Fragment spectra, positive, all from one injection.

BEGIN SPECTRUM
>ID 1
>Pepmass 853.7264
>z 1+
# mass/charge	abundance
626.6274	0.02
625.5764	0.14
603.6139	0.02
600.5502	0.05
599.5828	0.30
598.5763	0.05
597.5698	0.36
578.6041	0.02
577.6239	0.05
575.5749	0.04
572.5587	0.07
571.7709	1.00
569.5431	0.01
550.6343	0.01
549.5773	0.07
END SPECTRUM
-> Ion formula C53H98NaO6+; adduct and structure open. A better scan would help confirm this. Much of the strong signal is not assigned to this ion. tR 27.8 min.

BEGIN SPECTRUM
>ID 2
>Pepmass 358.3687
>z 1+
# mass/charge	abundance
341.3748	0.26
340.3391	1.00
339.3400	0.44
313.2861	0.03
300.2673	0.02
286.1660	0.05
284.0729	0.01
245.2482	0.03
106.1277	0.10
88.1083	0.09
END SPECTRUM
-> Tentative composition C22H48NO2+. Much of the strong signal is not assigned to this ion. tR 27.7 min.

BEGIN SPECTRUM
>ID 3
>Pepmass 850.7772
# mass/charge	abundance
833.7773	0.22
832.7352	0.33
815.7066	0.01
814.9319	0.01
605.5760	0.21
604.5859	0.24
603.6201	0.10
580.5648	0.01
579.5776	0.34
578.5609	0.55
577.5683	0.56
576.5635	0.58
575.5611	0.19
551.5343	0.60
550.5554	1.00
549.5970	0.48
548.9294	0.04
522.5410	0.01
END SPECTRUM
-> Tentative composition C53H102NO6+. What was isolated is the M+2 isotope of that ion. tR 27.8 min.

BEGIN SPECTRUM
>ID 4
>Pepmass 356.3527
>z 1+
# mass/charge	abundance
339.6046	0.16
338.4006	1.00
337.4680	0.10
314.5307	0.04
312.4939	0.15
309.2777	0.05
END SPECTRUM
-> Ion formula C22H46NO2+; adduct and structure open. A better scan would help confirm this. Much of the strong signal is not assigned to this ion. tR 27.8 min.

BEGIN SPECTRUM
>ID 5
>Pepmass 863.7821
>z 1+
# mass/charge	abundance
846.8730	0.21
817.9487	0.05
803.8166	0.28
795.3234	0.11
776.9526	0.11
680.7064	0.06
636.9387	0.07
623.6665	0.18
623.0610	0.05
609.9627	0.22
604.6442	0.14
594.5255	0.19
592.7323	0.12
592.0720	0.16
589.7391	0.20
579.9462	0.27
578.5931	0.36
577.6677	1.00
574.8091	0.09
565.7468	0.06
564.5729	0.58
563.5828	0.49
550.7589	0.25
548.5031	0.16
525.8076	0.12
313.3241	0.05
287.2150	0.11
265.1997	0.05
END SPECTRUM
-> Tentative composition C53H103N2O6+. This ion alone may not settle the call. tR 27.8 min.

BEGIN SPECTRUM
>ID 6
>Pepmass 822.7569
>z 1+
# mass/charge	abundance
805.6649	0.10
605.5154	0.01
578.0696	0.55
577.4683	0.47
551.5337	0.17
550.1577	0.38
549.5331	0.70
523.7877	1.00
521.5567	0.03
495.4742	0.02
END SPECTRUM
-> Tentative composition C51H100NO6+. Much of the strong signal is not assigned to this ion. tR 27.8 min.

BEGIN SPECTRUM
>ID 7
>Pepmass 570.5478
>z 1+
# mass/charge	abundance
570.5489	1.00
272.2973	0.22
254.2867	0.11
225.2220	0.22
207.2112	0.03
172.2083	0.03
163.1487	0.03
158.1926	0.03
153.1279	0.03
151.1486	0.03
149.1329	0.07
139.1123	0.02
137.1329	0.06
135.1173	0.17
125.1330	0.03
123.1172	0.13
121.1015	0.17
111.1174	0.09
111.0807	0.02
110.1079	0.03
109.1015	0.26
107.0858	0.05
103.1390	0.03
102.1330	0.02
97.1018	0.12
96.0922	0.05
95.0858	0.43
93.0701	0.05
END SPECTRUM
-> Low-mass fragments fit 149.1329 C11H17+, 135.1173 C10H15+, 123.1172 C9H15+, 121.1015 C9H13+, 111.1174 C8H15+, 109.1015 C8H13+, 97.1018 C7H13+, 95.0858 C7H11+. Ranked ion formulas (unconfirmed): C35H72NO4+, score 0.36. tR 27.8 min.

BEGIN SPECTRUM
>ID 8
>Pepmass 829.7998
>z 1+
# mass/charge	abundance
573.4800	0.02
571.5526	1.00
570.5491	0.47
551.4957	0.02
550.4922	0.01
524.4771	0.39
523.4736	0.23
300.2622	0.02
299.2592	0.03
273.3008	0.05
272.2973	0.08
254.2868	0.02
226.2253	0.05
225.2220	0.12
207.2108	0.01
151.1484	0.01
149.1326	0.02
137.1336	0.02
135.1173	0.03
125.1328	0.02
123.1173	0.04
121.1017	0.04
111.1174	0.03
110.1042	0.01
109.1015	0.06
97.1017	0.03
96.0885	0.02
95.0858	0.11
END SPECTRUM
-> Low-mass fragments fit 109.1015 C8H13+, 95.0858 C7H11+. tR 27.9 min.

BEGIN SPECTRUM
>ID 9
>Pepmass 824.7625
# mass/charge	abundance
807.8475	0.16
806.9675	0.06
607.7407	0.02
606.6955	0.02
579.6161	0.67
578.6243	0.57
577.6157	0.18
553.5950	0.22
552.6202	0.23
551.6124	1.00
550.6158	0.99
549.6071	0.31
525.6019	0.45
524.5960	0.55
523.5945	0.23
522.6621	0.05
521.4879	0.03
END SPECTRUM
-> Tentative composition C51H100NO6+. What was isolated is the M+2 isotope of that ion. tR 27.8 min.

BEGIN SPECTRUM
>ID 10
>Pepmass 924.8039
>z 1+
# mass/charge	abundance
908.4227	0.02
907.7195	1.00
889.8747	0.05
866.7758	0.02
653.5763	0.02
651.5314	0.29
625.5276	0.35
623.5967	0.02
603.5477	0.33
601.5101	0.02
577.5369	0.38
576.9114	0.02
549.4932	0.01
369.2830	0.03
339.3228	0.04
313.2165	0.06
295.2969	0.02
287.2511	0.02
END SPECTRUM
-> Ion formula C59H106NO6+; adduct and structure open. tR 27.7 min.

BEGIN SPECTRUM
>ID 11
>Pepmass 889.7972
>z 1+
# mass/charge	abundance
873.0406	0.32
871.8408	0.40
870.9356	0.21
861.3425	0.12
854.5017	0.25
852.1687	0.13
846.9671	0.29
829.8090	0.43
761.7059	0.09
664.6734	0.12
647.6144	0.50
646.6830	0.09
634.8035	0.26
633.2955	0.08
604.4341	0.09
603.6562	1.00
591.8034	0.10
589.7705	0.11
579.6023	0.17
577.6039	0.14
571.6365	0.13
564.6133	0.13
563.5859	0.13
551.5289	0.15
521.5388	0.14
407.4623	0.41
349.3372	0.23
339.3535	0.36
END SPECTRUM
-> Tentative composition C55H105N2O6+. This ion alone may not settle the call. tR 27.8 min.

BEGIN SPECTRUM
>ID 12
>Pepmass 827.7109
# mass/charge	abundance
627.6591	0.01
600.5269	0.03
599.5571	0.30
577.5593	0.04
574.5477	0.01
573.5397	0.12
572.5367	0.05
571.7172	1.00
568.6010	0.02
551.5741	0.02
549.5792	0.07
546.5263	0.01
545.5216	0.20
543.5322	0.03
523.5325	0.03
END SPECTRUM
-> Ion formula C51H96NaO6+; adduct and structure open. A better scan would help confirm this. tR 27.9 min.

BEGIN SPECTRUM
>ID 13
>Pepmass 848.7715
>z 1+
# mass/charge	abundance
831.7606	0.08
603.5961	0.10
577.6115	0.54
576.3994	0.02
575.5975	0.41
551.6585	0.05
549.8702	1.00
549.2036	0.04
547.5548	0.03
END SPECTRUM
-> Tentative composition C53H102NO6+. tR 27.9 min.

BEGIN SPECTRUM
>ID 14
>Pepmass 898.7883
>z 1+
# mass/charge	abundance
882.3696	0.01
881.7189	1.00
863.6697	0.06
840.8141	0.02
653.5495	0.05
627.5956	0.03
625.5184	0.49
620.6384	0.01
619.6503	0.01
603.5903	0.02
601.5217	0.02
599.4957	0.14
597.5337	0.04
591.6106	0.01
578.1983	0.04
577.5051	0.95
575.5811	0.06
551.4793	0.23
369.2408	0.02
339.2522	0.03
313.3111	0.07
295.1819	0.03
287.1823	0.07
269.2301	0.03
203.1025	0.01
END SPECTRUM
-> Tentative composition C57H104NO6+. tR 27.7 min.

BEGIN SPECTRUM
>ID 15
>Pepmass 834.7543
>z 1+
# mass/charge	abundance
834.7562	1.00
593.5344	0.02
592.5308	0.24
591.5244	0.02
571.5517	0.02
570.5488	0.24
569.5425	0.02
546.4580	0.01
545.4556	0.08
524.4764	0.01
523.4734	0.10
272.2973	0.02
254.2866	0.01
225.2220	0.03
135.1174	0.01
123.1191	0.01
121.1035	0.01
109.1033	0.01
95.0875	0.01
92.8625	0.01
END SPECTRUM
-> Tentative composition C52H100NO6+. A better scan would help confirm this. (p = 0.75). tR 27.8 min.

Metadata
Source: Homo sapiens
Mass spectrometer: LTQ Orbitrap Velos
Material: cells
Strain: HEK293T
Treatment: viral protein ORF3a plasmid
Time: 48 h
Data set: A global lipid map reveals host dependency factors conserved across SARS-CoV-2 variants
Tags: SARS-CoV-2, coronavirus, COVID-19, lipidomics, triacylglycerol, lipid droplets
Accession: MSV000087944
